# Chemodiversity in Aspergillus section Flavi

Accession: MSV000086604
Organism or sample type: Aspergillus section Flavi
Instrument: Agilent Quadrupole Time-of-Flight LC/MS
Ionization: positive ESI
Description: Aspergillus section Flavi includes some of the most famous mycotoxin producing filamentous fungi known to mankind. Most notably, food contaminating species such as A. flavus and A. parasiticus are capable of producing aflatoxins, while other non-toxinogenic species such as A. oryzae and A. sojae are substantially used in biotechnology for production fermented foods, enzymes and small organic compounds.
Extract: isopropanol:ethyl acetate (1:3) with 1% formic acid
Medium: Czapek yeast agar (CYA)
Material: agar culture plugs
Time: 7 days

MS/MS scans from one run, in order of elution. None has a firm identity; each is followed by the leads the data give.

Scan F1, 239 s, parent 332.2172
44.049;31
59.060;144 (C2H7N2+)
60.044;392 (C2H6NO+)
86.096;999 (C5H12N+)
86.991;130
87.054;143 (C3H7N2O+)
87.065;46
87.093;110
110.097;39
118.064;126 (C8H8N+)
118.075;75
128.106;143 (C7H14NO+)
131.073;155 (C9H9N+•)
134.061;96 (C8H8NO+)
146.057;48
159.058;46
187.061;119 (C8H11O5+)
211.075;155
217.048;126
241.104;66
251.954;39
Assignment: Ion formula probably C15H30N3O5+.
Candidates for C15H29N3O5 [M+H]+, with the chance of each: Marimastat, CNC(=O)C(NC(=O)C(CC(C)C)C(O)C(=O)NO)C(C)(C)C, p=30%; Leu-Ile-Ser, CCC(C)C(NC(=O)C(N)CC(C)C)C(=O)NC(CO)C(=O)O, p=4%; Ser-Leu-Leu, CC(C)CC(NC(=O)C(CC(C)C)NC(=O)C(N)CO)C(=O)O, p=3%; Leu-Leu-Ser, CC(C)CC(N)C(=O)NC(CC(C)C)C(=O)NC(CO)C(=O)O, p=3%; not listed, p=60%

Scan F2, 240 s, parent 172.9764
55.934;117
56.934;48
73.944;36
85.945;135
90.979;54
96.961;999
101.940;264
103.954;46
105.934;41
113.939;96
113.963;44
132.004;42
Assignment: Reads as inorganic or metal-containing ion.

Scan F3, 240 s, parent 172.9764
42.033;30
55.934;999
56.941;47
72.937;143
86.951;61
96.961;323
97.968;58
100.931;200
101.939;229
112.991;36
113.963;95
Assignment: Reads as inorganic or metal-containing ion.

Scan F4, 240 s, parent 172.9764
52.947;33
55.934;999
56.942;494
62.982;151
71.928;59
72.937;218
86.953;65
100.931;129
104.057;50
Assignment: Reads as inorganic or metal-containing ion.

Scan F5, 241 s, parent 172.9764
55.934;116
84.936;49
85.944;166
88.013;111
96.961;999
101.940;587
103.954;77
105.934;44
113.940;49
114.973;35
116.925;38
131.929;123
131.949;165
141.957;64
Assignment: Reads as inorganic or metal-containing ion.

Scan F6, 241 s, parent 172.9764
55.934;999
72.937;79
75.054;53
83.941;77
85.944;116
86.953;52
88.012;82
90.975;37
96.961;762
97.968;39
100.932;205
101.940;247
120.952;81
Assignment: Reads as inorganic or metal-containing ion.

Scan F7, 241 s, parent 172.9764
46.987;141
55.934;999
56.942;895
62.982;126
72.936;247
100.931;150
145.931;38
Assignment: Reads as inorganic or metal-containing ion.

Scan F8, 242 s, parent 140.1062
43.017;309 (C2H3O+ (C6H11N lost))
55.054;109 (C4H7+ (C4H7NO lost))
80.994;83
81.057;109
81.069;104 (C6H9+ (C2H5NO lost))
82.066;154 (C5H8N+ (C3H6O lost))
95.048;128 (C6H7O+ (C2H7N lost))
96.079;999
97.066;67
97.083;54
98.059;31
105.068;33
122.095;57
123.080;103 (C8H11O+ (NH3 lost))
140.107;306 (C8H14NO+ precursor)
Assignment: Composition C8H14NO+; not identified further.

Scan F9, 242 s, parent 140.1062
41.038;362 (C3H5+ (C5H9NO lost))
44.049;322 (C2H6N+ (C6H8O lost))
45.034;559 (C2H5O+ (C6H9N lost))
51.023;168 (C4H3+ (C4H11NO lost))
55.054;400 (C4H7+ (C4H7NO lost))
55.934;229
55.944;40
70.981;682
77.037;285
79.054;252 (C6H7+ (C2H7NO lost))
81.054;320
81.069;999 (C6H9+ (C2H5NO lost))
81.104;52
82.062;407
82.076;128
83.935;236
96.078;519
106.064;212 (C7H8N+ (CH6O lost))
107.087;191
108.080;415 (C7H10N+ (CH4O lost))
111.079;717 (C7H11O+ (CH3N lost))
111.100;135
Assignment: Ion formula probably C8H14NO+.
Candidates for C8H13NO [M+H]+, with the chance of each: 9-Azabicyclo[3.3.1]nonan-3-one, O=C1CC2CCCC(C1)N2, p=9%; 3-(1,2,3,6-tetrahydropyridin-5-yl)propanal, O=CCCC1=CCCNC1, p=6%; 2,6-dimethyl-2-azabicyclo[3.2.0]heptan-7-one, CC1C(=O)C2C1CCN2C, p=5%; not listed, p=80%

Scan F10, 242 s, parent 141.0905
41.038;999 (C3H5+)
43.017;799 (C2H3O+ (C6H10O lost))
43.053;205 (C3H7+ (C5H6O2 lost))
53.038;296 (C4H5+ (C4H8O2 lost))
55.016;41
55.054;330 (C4H7+ (C4H6O2 lost))
57.033;304 (C3H5O+ (C5H8O lost))
60.957;150
65.039;114 (C5H5+ (C3H8O2 lost))
67.055;139 (C5H7+ (C3H6O2 lost))
68.061;152
69.070;627 (C5H9+ (C3H4O2 lost))
71.048;111 (C4H7O+ (C4H6O lost))
77.038;563 (C6H5+ (C2H8O2 lost))
82.103;40
97.082;106
Assignment: Ion C8H13O2+, likely [M+H]+ of C8H12O2; structure open.

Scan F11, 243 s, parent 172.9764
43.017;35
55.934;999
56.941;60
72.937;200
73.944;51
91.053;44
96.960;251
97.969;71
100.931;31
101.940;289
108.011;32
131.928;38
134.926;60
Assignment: Reads as inorganic or metal-containing ion.

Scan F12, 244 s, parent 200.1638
43.017;187 (C2H3O+)
55.054;89 (C4H7+)
57.033;304 (C3H5O+)
57.070;41 (C4H9+)
69.069;513 (C5H9+)
70.900;34
72.044;39
81.070;58 (C6H9+)
85.028;32
95.085;254 (C7H11+)
96.960;80
97.064;284 (C6H9O+)
99.080;34
113.095;124 (C7H13O+ (C4H9NO lost))
123.080;357 (C8H11O+ (C3H11NO lost))
139.085;38
140.107;210 (C8H14NO+ (C3H8O lost))
141.090;999 (C8H13O2+ (C3H9N lost))
182.118;38
200.164;50 (C11H22NO2+ precursor)
Assignment: Ion C11H22NO2+, likely [M+H]+ of C11H21NO2; structure open.

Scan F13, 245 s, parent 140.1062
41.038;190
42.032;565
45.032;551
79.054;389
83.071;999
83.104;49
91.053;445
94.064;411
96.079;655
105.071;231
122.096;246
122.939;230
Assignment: Composition C8H14NO+; not identified further. A better scan would help confirm this.

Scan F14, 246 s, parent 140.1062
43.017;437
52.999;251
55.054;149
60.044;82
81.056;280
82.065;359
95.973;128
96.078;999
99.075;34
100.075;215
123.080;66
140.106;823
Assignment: Ion C8H14NO+, likely [M+H]+ of C8H13NO; structure open.

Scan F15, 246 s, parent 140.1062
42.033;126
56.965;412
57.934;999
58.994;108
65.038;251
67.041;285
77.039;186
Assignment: Ion formula probably C8H14NO+. Some main peaks are unassigned, so the spectrum may be mixed.

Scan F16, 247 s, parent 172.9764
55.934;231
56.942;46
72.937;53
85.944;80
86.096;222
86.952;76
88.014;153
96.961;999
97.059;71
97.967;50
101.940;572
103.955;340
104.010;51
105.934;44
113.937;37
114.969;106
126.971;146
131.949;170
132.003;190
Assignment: Probably not a sample metabolite as such: iron adduct ion, FeC4H7NO3+.

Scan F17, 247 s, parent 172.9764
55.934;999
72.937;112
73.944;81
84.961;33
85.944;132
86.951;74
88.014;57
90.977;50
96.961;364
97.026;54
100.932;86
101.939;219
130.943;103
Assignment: Reads as inorganic or metal-containing ion.

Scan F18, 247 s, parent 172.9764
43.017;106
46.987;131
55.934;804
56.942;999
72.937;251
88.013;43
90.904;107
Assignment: Reads as inorganic or metal-containing ion.

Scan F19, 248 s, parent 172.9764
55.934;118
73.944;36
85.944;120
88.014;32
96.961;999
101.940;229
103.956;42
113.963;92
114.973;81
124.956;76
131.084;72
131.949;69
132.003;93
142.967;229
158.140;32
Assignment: Reads as inorganic or metal-containing ion.

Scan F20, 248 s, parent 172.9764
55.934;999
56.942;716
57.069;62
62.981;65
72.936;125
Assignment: Reads as inorganic or metal-containing ion.

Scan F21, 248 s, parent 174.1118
41.038;276 (C3H5+)
43.018;999 (C2H3O+)
43.053;544 (C3H7+)
44.050;892 (C2H6N+)
51.938;74
55.934;206
56.934;704
91.054;256 (C7H7+ (CH9NO3 lost))
128.048;141
144.079;82
Assignment: [M+H]+ of C8H15NO3; probably N-acetyl-l-leucine, CC(=O)NC(CC(C)C)C(=O)O or a near isomer. Likely class: Carboxylic acids and derivatives.
Candidates for C8H15NO3 [M+H]+, with the chance of each: N-acetyl-l-leucine, CC(=O)NC(CC(C)C)C(=O)O, p=77%; not listed, p=23%

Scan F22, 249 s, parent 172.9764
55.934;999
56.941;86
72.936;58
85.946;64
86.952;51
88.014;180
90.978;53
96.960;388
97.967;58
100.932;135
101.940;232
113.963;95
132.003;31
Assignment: Reads as inorganic or metal-containing ion.
